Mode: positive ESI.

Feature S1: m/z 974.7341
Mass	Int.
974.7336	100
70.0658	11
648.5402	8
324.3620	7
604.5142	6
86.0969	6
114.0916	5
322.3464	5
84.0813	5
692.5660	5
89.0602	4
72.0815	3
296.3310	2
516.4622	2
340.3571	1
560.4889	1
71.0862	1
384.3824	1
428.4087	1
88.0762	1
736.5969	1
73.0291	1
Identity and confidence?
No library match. No formula scored well. Fragments with one fitting formula: 114.0916 C6H12NO+, 89.0602 C4H9O2+, 88.0762 C4H10NO+, 86.0969 C5H12N+, 84.0813 C5H10N+, 73.0291 C3H5O2+, 72.0815 C4H10N+, 71.0862 C5H11+, 70.0658 C4H8N+. Collision energy 27.5.

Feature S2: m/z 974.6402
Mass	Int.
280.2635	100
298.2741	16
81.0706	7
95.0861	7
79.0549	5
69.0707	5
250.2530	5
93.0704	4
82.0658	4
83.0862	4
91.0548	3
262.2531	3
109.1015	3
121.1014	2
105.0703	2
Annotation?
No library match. No formula scored well. Fragments with one fitting formula: 95.0861 C7H11+, 81.0706 C6H9+, 79.0549 C6H7+. Collision energy 27.5.

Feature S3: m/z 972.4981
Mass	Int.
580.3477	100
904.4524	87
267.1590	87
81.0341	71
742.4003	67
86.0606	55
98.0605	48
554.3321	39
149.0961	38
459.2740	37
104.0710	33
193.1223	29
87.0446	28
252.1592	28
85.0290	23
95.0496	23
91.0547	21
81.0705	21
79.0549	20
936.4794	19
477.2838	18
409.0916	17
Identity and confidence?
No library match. No formula scored well. Precursor loses 2 H2O to 936.4794. Fragments with one fitting formula: 149.0961 C10H13O+, 104.0710 C4H10NO2+, 98.0605 C5H8NO+, 95.0496 C6H7O+, 91.0547 C7H7+, 87.0446 C4H7O2+, 86.0606 C4H8NO+, 85.0290 C4H5O2+, 81.0705 C6H9+, 81.0341 C5H5O+, 79.0549 C6H7+. Collision energy 27.5.

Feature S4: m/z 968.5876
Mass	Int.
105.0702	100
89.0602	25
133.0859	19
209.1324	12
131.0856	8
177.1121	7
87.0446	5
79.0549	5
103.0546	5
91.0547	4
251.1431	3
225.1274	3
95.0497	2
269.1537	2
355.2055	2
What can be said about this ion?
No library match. No formula scored well. Fragments with one fitting formula: 133.0859 C6H13O3+, 131.0856 C10H11+, 105.0702 C8H9+, 89.0602 C4H9O2+, 87.0446 C4H7O2+. Collision energy 27.5.

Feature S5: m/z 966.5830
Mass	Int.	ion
184.0734	100
86.0971	27	C5H12N+
520.3398	19
125.0001	17
86.0607	5	C4H8NO+
933.2656	3
784.2255	2
81.0704	2
524.3494	2
608.2177	2
717.0506	2
127.0674	2
What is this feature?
Best ion formula, uncertain: C50H90KNO12P+. Estimated probability 0.55. Collision energy 27.5.

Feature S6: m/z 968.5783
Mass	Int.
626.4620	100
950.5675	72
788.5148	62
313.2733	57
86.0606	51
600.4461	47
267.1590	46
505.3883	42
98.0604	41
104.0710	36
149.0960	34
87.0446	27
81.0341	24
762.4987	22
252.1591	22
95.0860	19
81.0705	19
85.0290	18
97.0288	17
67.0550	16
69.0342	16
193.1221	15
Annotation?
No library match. No formula scored well. Fragments with one fitting formula: 149.0960 C10H13O+, 104.0710 C4H10NO2+, 98.0604 C5H8NO+, 97.0288 C5H5O2+, 95.0860 C7H11+, 87.0446 C4H7O2+, 86.0606 C4H8NO+, 85.0290 C4H5O2+, 81.0705 C6H9+, 81.0341 C5H5O+, 69.0342 C4H5O+. Collision energy 27.5.

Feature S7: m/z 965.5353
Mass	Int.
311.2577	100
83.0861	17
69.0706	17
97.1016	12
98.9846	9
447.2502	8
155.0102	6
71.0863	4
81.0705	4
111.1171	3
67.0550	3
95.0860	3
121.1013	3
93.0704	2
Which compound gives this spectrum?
Best ion formula, uncertain: C44H87O18P2+. Collision energy 27.5.

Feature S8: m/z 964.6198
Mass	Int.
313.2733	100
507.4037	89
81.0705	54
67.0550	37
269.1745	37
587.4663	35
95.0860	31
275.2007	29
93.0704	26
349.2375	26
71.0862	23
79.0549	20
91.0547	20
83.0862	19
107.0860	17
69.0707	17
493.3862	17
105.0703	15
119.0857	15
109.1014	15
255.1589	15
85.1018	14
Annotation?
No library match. No formula scored well. Fragments with one fitting formula: 119.0857 C9H11+, 109.1014 C8H13+, 107.0860 C8H11+, 105.0703 C8H9+, 95.0860 C7H11+, 93.0704 C7H9+, 91.0547 C7H7+, 85.1018 C6H13+, 83.0862 C6H11+, 81.0705 C6H9+, 79.0549 C6H7+, 71.0862 C5H11+. Collision energy 27.5.

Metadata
Source given for the study: Cucurbita moschata
MS platform: Q Exactive
Study: Reference metabolome of Cucurbita moschata, several tissues, redundant spectra removed
